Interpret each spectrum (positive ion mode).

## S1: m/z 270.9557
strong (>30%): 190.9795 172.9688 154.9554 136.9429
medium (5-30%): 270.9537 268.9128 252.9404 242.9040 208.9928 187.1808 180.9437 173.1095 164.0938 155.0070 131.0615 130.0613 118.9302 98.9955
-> Reads as inorganic or metal-containing ion. Estimated probability 0.80. Retention 4.9 min.

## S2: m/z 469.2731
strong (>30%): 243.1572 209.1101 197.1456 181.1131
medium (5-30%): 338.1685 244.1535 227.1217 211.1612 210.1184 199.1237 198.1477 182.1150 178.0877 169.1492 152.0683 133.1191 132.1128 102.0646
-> By mass alone: 132.1128 C5H14N3O+, 102.0646 C3H8N3O+. Retention 9.2 min.

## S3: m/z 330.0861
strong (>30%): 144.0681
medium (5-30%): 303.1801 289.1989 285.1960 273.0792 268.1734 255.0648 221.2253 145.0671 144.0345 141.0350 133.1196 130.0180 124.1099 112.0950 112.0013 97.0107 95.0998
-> By mass alone: 112.0013 C4H2NO3+. Retention 11.1 min.

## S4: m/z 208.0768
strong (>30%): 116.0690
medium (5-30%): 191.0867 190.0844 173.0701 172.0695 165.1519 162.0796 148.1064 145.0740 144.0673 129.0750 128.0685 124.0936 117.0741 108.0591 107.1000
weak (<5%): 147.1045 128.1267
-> No annotation. Retention 11.3 min.

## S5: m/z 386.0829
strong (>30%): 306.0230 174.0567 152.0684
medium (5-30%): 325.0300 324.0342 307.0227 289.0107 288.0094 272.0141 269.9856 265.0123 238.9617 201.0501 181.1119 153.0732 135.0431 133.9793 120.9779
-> Tentative formulas, best first: C14H16N3O10+ (89% of fragment height). Retention 16.1 min.

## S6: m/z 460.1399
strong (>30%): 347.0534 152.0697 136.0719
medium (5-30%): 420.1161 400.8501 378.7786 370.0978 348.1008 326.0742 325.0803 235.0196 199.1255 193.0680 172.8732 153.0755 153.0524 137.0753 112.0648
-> Tentative formulas, best first: C18H26N3O9S+ (88% of fragment height). Retention 16.8 min.

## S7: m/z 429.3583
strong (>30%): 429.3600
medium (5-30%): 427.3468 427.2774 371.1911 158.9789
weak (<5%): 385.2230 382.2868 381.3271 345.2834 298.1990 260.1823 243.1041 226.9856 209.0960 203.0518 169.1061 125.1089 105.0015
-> By mass alone: 125.1089 C7H13N2+. Retention 20.1 min.

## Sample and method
Source given for the study: Colostethus panamansis
Instrument: maXis
Study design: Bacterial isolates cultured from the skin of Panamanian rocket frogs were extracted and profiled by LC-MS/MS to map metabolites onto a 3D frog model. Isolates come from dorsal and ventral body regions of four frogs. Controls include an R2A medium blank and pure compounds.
Extract: ethyl acetate
Medium: R2A broth
Setting: ventral skin
Project: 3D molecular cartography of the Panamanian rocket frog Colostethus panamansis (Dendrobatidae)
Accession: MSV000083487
